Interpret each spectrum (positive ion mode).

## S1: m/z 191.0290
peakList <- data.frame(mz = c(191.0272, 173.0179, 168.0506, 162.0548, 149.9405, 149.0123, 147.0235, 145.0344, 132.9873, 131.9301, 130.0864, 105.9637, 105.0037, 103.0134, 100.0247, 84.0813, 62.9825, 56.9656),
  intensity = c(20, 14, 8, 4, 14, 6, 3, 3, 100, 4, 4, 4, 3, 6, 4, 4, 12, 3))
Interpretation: Reads as inorganic or metal-containing ion. It comes off at 0.5 min.

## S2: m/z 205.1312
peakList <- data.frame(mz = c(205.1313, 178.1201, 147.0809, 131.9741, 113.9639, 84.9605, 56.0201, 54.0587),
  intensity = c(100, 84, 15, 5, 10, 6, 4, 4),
  ion = c("C10H18N2NaO+ (precursor)", "C9H17NNaO+", NA, NA, NA, NA, NA, NA))
Interpretation: Ion formula C10H18N2NaO+; adduct and structure open. This scan alone may not settle the call. It comes off at 3.4 min.

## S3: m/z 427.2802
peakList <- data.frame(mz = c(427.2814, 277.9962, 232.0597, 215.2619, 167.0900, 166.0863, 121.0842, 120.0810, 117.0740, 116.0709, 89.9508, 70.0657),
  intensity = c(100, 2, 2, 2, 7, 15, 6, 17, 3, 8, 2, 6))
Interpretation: By mass alone: 120.0810 C8H10N+, 116.0709 C5H10NO2+, 70.0657 C4H8N+. Ranked ion formulas (unconfirmed): C22H39N2O6+ (score 0.42, explains 53%). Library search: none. It comes off at 7.5 min.

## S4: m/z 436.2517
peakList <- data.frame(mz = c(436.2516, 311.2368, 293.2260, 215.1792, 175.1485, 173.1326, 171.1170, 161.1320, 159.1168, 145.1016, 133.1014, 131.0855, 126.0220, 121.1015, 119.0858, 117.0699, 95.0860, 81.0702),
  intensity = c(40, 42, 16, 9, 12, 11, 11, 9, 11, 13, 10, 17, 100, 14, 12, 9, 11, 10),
  ion = c("C24H38NO4S+ (precursor)", "C22H31O+", "C22H29+", "C16H23+", "C13H19+", "C13H17+", "C13H15+", "C12H17+", "C12H15+", "C11H13+", "C10H13+", "C10H11+", "C2H8NO3S+", "C9H13+", "C9H11+", "C9H9+", "C7H11+", "C6H9+"))
Interpretation: Tentatively the lipid FA 22:6 amide of taurine (C24H37NO4S, [M+H]+). It comes off at 6.3 min.

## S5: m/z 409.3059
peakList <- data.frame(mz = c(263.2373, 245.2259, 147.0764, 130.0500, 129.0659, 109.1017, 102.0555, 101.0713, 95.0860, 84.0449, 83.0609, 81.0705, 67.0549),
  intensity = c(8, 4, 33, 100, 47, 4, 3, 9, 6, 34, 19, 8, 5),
  ion = c("C18H31O+", NA, "C5H11N2O3+", "C5H8NO3+", "C5H9N2O2+", NA, NA, "C4H9N2O+", "C7H11+", "C4H6NO+", "C4H7N2+", "C6H9+", "C5H7+"))
Interpretation: Tentatively the lipid FA 18:2 amide of glutamine (C23H40N2O4, [M+H]+). It comes off at 6.5 min.

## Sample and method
Source: Mus musculus
Acquired on: Q Exactive
Study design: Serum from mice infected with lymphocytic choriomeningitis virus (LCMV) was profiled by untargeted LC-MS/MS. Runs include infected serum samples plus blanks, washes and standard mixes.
Sample metadata: treatment: LCMV infection (lymphocytic choriomeningitis virus); material: blood serum; method: C18 RP UHPLC, Q Exactive, positive mode; extract: 80% methanol
Dataset: Lab Serum Samples 11122019
